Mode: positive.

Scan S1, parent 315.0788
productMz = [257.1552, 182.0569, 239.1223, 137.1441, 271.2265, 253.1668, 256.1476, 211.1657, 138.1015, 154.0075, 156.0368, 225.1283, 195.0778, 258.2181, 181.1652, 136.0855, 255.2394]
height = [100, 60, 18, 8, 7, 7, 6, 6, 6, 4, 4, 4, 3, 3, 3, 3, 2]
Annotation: Tentative composition C10H16N2NaO8+. This scan alone may not settle the call. Much of the strong signal is not assigned to this ion. It comes off at 2.1 min.

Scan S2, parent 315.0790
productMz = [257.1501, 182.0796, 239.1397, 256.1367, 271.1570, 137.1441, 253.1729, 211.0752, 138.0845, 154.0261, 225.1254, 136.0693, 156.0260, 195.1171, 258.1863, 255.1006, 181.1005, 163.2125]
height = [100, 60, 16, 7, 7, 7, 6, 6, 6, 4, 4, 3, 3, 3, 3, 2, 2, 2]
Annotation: Tentative composition C10H16N2NaO8+. This scan alone may not settle the call. Much of the strong signal is not assigned to this ion. It comes off at 2.3 min.

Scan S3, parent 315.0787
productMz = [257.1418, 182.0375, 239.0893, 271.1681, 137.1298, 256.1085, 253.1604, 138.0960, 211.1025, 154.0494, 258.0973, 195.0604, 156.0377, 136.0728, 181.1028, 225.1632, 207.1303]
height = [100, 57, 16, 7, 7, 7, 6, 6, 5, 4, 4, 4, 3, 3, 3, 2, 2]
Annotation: Tentative composition C10H16N2NaO8+. This scan alone may not settle the call. Much of the strong signal is not assigned to this ion. It comes off at 2.1 min.

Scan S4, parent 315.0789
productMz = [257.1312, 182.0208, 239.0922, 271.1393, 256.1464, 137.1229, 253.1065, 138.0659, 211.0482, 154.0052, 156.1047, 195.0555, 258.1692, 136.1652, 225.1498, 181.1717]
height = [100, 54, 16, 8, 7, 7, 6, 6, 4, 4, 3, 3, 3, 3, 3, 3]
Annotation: Tentative composition C10H16N2NaO8+. This scan alone may not settle the call. Much of the strong signal is not assigned to this ion. It comes off at 2.2 min.

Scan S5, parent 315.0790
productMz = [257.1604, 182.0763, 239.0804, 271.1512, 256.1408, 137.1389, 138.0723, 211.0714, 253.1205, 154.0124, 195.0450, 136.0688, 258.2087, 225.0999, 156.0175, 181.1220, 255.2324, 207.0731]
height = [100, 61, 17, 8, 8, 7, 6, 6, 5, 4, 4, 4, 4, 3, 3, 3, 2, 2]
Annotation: Tentative composition C10H16N2NaO8+. This scan alone may not settle the call. Much of the strong signal is not assigned to this ion. It comes off at 2.2 min.

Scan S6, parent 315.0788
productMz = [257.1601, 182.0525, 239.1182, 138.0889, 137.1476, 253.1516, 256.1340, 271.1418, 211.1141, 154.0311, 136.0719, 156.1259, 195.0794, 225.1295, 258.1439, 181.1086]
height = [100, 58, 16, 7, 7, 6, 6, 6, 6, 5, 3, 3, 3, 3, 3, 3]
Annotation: Tentative composition C10H16N2NaO8+. This scan alone may not settle the call. Much of the strong signal is not assigned to this ion. It comes off at 2.1 min.

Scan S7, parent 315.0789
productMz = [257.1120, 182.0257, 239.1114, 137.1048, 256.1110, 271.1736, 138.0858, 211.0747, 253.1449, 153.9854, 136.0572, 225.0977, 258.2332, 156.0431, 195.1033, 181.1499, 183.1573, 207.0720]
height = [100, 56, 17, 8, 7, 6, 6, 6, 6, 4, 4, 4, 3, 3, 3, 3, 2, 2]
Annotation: Composition C10H16N2NaO8+; not identified further. This scan alone may not settle the call. Much of the strong signal is not assigned to this ion. It comes off at 2.2 min.

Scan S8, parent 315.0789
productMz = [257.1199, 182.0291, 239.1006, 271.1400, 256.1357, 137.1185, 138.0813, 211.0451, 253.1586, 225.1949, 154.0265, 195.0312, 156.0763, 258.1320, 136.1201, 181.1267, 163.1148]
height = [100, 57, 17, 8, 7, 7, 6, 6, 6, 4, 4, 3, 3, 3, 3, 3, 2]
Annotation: Composition C10H16N2NaO8+; not identified further. This scan alone may not settle the call. Much of the strong signal is not assigned to this ion. It comes off at 2.2 min.

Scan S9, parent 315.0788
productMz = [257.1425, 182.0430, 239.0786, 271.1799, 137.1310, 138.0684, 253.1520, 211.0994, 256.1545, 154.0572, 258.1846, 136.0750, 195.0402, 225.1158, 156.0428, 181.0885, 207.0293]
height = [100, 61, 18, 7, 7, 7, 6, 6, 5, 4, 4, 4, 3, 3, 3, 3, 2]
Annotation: Tentative composition C10H16N2NaO8+. This scan alone may not settle the call. Much of the strong signal is not assigned to this ion. It comes off at 2.3 min.

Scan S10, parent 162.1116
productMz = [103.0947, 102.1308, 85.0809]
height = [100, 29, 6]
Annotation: Tentative composition C7H16NO3+. This scan alone may not settle the call. Much of the strong signal is not assigned to this ion. It comes off at 2.1 min.

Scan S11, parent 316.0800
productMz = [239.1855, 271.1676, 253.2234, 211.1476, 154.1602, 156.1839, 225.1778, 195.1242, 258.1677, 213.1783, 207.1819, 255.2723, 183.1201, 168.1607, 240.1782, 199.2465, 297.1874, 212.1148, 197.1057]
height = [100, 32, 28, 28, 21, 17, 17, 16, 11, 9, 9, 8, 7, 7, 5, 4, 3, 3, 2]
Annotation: Tentative composition C10H16N2NaO8+. The selected precursor is its M+1 isotope peak. It comes off at 2.2 min.

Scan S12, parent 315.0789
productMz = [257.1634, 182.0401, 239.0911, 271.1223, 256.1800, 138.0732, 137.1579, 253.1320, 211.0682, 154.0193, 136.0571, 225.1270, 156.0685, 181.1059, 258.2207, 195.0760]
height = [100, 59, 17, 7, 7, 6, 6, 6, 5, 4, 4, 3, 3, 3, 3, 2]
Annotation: Tentative composition C10H16N2NaO8+. This scan alone may not settle the call. Much of the strong signal is not assigned to this ion. It comes off at 2.1 min.

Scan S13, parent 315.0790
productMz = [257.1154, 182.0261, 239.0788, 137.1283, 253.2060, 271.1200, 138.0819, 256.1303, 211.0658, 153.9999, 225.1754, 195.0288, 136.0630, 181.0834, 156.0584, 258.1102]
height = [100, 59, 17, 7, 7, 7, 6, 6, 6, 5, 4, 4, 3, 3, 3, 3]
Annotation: Composition C10H16N2NaO8+; not identified further. This scan alone may not settle the call. Much of the strong signal is not assigned to this ion. It comes off at 2.3 min.

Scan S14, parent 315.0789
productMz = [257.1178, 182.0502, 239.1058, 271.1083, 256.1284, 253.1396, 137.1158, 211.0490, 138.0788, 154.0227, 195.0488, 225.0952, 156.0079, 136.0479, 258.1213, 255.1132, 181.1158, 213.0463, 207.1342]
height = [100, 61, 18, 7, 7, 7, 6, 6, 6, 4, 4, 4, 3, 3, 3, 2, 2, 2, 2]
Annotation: Composition C10H16N2NaO8+; not identified further. This scan alone may not settle the call. Much of the strong signal is not assigned to this ion. It comes off at 2.3 min.

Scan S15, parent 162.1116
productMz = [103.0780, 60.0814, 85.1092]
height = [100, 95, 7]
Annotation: Composition C7H16NO3+; not identified further. This scan alone may not settle the call. Much of the strong signal is not assigned to this ion. It comes off at 2.1 min.

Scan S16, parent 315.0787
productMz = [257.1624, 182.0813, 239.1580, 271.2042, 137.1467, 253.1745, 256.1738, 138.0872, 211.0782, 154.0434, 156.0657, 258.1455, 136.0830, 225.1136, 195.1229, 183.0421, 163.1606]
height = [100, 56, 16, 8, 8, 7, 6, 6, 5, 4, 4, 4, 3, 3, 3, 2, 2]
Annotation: Tentative composition C10H16N2NaO8+. This scan alone may not settle the call. Much of the strong signal is not assigned to this ion. It comes off at 2.1 min.

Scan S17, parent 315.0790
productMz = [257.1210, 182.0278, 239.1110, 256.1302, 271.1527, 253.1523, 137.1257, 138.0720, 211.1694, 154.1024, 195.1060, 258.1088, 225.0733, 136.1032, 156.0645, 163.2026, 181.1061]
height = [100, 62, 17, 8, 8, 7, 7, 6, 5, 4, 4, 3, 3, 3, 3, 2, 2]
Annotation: Composition C10H16N2NaO8+; not identified further. This scan alone may not settle the call. Much of the strong signal is not assigned to this ion. It comes off at 2.2 min.

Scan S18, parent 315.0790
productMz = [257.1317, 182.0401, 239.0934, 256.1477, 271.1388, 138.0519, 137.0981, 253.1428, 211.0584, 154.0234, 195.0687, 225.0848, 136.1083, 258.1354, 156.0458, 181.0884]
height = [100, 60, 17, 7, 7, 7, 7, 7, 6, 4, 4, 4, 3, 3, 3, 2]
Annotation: Tentative composition C10H16N2NaO8+. Much of the strong signal is not assigned to this ion. It comes off at 2.2 min.

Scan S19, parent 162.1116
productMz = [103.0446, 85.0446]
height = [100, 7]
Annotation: Tentative composition C7H16NO3+. This scan alone may not settle the call. Much of the strong signal is not assigned to this ion. It comes off at 2.1 min.

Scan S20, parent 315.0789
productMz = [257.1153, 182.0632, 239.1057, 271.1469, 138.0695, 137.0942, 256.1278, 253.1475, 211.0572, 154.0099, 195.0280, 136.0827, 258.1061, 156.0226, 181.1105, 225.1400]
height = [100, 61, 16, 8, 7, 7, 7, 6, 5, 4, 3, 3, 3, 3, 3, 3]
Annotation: Tentative composition C10H16N2NaO8+. This scan alone may not settle the call. Much of the strong signal is not assigned to this ion. It comes off at 2.3 min.

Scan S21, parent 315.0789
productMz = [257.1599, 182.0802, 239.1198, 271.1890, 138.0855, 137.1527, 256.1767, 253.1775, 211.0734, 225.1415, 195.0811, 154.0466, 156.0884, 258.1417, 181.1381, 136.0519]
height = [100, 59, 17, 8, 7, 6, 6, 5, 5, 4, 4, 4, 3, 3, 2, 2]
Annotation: Tentative composition C10H16N2NaO8+. This scan alone may not settle the call. Much of the strong signal is not assigned to this ion. It comes off at 2.2 min.

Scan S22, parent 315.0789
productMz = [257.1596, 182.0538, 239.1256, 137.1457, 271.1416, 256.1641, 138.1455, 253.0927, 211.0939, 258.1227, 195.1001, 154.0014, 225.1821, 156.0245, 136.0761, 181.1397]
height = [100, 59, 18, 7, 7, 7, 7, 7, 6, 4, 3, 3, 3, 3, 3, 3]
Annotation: Composition C10H16N2NaO8+; not identified further. This scan alone may not settle the call. Much of the strong signal is not assigned to this ion. It comes off at 2.3 min.

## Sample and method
Organism: Homo sapiens
Instrument: LTQ Orbitrap Velos (Thermo Scientific)
Material: maternal plasma
Study: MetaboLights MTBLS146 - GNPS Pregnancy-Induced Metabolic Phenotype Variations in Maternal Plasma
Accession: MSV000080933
